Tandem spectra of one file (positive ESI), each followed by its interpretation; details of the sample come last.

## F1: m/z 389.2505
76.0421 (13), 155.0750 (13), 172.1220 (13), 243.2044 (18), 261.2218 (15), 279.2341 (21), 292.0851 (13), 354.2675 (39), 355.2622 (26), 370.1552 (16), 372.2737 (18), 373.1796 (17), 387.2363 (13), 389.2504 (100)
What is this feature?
Mass differences fit H2S to 355.2622. RT = 3.8 min

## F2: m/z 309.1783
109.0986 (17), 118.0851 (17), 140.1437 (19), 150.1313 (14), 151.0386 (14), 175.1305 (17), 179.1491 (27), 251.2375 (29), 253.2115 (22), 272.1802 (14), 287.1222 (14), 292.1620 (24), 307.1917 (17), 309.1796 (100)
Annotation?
Fragments with one fitting formula: 140.1437 C9H18N+, 118.0851 C5H12NO2+. RT = 4.0 min

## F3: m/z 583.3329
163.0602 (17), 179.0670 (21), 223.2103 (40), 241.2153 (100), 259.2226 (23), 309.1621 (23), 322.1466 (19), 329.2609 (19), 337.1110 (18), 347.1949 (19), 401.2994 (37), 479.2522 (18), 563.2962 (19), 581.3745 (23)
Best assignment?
Not annotated. RT = 4.2 min

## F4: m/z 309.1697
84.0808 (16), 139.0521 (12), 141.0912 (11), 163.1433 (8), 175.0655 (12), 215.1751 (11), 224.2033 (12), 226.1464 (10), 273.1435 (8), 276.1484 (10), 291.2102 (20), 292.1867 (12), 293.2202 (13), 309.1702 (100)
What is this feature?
Fragments with one fitting formula: 163.1433 C7H19N2O2+, 84.0808 C5H10N+. RT = 4.3 min

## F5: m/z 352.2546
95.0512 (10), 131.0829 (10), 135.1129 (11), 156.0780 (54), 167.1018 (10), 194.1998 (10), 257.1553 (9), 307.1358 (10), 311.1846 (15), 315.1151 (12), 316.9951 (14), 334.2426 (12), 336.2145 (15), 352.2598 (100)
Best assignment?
Mass differences fit H2O to 334.2426. RT = 4.7 min

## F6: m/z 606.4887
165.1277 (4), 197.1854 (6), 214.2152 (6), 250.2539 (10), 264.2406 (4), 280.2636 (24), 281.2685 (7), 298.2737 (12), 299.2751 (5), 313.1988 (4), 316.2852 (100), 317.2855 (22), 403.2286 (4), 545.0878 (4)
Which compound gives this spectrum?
Ranked ion formulas (unconfirmed): C33H68NO8+ (score 0.09, explains 75%). RT = 4.9 min

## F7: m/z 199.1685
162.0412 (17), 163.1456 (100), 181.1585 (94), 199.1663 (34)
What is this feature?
Ion C12H23O2+, likely [M+H]+ of C12H22O2; structure open. RT = 5.2 min

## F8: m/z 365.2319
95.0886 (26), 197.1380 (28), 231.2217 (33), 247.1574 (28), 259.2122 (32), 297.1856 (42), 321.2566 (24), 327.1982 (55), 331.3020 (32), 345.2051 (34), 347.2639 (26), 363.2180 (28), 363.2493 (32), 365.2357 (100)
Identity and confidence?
Best ion formula, uncertain: C21H33O5+. RT = 6.0 min

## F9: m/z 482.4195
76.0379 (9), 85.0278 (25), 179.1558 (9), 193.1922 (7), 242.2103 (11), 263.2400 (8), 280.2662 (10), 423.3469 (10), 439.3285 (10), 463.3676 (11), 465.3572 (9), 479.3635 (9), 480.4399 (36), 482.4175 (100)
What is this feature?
Mass differences fit C3H9N to 423.3469. Fragments with one fitting formula: 76.0379 C2H6NO2+. RT = 8.0 min

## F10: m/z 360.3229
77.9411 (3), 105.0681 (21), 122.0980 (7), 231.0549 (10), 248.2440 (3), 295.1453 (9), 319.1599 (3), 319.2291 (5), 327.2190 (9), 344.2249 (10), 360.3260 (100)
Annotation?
Best ion formula, uncertain: C24H42NO+. A better scan would help confirm this. RT = 8.1 min

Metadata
Sample origin: Homo sapiens
MS platform: maXis
Preparation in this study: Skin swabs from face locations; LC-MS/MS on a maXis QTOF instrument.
Material: facial skin swab
Treatment: Colgate facial cleanser
Time: day 14, 4 hours after use
Dataset: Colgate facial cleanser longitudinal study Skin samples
